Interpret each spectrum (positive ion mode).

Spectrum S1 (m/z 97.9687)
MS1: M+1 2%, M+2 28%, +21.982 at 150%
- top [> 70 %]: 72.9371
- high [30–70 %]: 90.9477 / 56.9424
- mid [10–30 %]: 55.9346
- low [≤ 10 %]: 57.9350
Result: Likely inorganic or metal-containing ion. RT = 4.2 min Energy setting: 40.

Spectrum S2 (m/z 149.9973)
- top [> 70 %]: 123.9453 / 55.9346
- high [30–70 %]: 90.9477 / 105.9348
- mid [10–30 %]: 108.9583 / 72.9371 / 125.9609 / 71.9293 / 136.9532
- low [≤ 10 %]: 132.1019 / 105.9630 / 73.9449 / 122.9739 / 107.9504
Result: Likely inorganic or metal-containing ion. The spectrum may be mixed. RT = 4.2 min Energy setting: 40.

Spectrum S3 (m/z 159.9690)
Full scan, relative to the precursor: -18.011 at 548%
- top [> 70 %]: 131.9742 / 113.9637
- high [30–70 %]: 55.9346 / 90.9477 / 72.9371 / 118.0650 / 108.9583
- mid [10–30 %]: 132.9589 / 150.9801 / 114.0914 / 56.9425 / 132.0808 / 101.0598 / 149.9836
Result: Likely inorganic or metal-containing ion. RT = 4.3 min Energy setting: 40.

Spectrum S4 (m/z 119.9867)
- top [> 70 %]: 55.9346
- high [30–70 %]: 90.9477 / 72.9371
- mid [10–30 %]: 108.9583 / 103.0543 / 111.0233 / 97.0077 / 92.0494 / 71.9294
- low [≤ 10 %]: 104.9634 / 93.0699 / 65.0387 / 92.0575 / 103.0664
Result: Likely inorganic or metal-containing ion. The spectrum may be mixed. RT = 4.3 min Energy setting: 40.

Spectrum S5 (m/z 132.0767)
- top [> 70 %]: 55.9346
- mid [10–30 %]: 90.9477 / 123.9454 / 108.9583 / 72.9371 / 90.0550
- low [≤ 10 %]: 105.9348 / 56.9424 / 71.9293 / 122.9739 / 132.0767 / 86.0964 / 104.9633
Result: Likely inorganic or metal-containing ion. The spectrum may be mixed. RT = 4.3 min Energy setting: 40.

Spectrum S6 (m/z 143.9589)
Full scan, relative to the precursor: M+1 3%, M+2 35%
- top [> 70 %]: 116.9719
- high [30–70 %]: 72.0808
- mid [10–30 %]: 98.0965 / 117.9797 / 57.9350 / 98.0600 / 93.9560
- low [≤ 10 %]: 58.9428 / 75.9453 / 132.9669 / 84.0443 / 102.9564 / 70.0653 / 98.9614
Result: Likely inorganic or metal-containing ion. RT = 4.3 min Energy setting: 40.

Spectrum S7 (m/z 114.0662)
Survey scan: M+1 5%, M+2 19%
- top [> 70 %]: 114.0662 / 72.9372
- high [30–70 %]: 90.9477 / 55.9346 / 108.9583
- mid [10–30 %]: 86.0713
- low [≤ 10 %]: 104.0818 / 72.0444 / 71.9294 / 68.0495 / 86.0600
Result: Best ion formula, uncertain: C4H8N3O+. The call may need more than this one scan. Much of the strong signal is not assigned to this ion. RT = 4.4 min Energy setting: 40.

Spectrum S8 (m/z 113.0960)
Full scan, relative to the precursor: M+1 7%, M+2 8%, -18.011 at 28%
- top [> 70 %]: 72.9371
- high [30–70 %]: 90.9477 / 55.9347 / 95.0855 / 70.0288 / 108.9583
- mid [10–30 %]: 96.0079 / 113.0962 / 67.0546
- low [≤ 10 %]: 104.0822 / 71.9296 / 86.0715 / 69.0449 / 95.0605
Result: Likely formula C7H12O ([M+H]+, ion C7H13O+). Much of the strong signal is not assigned to this ion. RT = 4.4 min Energy setting: 40.

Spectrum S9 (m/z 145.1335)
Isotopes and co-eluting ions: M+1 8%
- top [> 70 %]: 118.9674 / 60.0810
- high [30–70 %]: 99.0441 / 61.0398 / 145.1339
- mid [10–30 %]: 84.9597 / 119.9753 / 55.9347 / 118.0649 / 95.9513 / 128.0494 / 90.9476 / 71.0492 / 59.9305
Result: Composition C7H17N2O+; not identified further. Much of the strong signal is not assigned to this ion. RT = 4.5 min Energy setting: 40.

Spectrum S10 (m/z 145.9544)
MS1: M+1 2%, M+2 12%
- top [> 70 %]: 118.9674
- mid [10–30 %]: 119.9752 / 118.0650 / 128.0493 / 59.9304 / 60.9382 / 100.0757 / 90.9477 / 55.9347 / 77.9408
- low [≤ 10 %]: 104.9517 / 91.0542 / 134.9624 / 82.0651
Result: Likely inorganic or metal-containing ion. RT = 4.5 min Energy setting: 40.

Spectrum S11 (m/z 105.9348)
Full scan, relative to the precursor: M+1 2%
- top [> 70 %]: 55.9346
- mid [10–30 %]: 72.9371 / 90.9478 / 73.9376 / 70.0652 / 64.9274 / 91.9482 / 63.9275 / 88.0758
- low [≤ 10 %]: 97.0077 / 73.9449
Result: Likely inorganic or metal-containing ion. RT = 4.5 min Energy setting: 40.

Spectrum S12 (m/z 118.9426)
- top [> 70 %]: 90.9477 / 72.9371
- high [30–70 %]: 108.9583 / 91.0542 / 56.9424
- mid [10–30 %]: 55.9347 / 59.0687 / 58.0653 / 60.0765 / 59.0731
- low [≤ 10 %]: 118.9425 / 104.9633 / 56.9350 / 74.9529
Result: Likely inorganic or metal-containing ion. The spectrum may be mixed. RT = 4.5 min Energy setting: 40.

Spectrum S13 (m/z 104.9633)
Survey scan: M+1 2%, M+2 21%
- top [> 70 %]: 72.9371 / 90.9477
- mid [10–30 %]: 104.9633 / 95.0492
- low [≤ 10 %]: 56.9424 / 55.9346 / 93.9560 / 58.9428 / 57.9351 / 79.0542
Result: Likely inorganic or metal-containing ion. RT = 4.6 min Energy setting: 40.

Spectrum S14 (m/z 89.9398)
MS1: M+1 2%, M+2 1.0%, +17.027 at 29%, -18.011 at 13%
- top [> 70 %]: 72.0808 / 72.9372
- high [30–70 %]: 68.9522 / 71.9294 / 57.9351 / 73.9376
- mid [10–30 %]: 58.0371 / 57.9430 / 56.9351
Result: Likely inorganic or metal-containing ion. RT = 4.6 min Energy setting: 40.

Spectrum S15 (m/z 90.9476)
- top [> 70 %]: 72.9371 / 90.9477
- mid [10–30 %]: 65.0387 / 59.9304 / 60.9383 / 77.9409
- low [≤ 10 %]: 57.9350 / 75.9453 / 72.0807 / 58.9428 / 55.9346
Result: Likely inorganic or metal-containing ion. This scan alone may not settle the call. The spectrum may be mixed. RT = 4.6 min Energy setting: 40.

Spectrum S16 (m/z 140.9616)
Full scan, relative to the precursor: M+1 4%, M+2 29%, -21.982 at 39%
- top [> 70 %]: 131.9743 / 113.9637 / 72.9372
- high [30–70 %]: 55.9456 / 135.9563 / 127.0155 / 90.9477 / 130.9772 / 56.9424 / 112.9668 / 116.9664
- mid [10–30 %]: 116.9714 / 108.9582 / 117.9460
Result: Likely inorganic or metal-containing ion. RT = 4.6 min Energy setting: 40.

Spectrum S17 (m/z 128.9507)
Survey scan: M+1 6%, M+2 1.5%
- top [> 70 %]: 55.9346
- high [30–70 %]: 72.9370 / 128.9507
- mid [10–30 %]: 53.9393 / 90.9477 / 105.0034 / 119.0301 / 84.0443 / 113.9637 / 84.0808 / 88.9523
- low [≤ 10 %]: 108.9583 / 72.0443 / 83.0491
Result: Likely inorganic or metal-containing ion. RT = 4.6 min Energy setting: 40.

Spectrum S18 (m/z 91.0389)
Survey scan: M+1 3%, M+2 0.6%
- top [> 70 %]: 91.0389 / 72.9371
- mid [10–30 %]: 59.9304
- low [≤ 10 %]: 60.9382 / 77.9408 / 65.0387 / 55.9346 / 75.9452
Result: Likely formula C3H6O3 ([M+H]+, ion C3H7O3+). RT = 4.7 min Energy setting: 40.

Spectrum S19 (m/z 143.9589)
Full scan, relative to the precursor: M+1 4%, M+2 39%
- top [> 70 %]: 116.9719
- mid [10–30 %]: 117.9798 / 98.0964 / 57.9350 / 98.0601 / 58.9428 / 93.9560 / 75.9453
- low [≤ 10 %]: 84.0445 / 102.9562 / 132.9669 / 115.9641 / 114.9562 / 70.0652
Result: Likely inorganic or metal-containing ion. RT = 4.7 min Energy setting: 40.

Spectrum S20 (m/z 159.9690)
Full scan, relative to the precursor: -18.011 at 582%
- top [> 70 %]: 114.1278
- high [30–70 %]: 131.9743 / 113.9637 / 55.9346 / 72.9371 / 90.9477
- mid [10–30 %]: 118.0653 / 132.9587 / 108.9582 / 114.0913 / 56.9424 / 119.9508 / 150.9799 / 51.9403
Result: Likely inorganic or metal-containing ion. RT = 4.8 min Energy setting: 40.

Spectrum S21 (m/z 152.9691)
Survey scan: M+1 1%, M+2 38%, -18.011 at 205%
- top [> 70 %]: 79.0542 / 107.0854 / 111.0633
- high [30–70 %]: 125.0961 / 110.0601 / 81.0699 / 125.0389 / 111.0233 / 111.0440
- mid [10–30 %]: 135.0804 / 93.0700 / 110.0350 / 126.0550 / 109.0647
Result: Unassigned. RT = 4.8 min Energy setting: 40.

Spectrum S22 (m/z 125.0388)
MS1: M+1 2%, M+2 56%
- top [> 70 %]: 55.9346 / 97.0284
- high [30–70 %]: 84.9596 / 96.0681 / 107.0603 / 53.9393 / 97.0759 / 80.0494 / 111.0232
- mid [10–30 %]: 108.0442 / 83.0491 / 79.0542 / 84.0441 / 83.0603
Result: Unassigned. RT = 4.8 min Energy setting: 40.

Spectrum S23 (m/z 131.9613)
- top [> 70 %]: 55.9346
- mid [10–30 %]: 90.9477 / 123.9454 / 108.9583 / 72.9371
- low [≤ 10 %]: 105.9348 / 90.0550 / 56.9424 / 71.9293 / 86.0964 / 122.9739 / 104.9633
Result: Likely inorganic or metal-containing ion. The spectrum may be mixed. RT = 4.8 min Energy setting: 40.

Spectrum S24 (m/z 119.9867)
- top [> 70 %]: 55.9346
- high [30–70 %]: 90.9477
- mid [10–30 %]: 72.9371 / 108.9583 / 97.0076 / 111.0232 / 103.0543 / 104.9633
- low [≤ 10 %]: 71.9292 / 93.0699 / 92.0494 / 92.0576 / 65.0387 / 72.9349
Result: Likely inorganic or metal-containing ion. The spectrum may be mixed. RT = 4.9 min Energy setting: 40.

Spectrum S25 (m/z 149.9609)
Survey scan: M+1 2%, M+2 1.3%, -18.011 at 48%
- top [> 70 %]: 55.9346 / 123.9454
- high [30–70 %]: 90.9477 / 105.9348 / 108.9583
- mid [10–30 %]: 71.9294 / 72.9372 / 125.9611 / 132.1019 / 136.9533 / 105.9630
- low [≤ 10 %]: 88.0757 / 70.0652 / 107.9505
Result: Likely inorganic or metal-containing ion. RT = 5.0 min Energy setting: 40.

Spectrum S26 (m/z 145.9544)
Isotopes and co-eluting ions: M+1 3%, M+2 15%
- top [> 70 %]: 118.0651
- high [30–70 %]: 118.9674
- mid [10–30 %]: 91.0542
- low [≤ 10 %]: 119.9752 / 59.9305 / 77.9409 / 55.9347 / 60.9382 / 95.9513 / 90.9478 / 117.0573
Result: Likely inorganic or metal-containing ion. This scan alone may not settle the call. RT = 5.0 min Energy setting: 40.

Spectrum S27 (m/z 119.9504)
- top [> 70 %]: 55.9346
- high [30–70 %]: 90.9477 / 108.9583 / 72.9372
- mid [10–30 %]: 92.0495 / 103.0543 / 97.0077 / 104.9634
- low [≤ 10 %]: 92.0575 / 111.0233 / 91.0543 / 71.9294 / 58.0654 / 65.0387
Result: Reads as iron adduct ion (FeCH4O3+). The spectrum may be mixed. RT = 5.0 min Energy setting: 40.

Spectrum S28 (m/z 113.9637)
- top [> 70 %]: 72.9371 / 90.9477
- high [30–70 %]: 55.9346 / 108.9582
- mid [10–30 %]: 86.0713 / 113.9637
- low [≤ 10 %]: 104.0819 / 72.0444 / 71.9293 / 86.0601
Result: Likely inorganic or metal-containing ion. The spectrum may be mixed. RT = 5.0 min Energy setting: 40.

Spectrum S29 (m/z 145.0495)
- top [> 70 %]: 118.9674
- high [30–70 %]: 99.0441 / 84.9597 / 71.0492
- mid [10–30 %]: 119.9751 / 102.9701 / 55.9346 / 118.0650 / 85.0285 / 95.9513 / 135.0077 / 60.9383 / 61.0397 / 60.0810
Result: Composition C6H9O4+; not identified further. Much of the strong signal is not assigned to this ion. The spectrum may be mixed. RT = 5.2 min Energy setting: 40.

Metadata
Source: Homo sapiens
Mass spectrometer: Thermo Q Exactive HF-X Orbitrap
Method: reversed phase C18, positive mode
Material: monocytes (cultured cells)
Treatment: beta-glucan
Run details: chromatography: Reversed phase; ACQUITY UPLC BEH C18 (100 x 2.1mm,1.7um); sample source: Cultured cells
Data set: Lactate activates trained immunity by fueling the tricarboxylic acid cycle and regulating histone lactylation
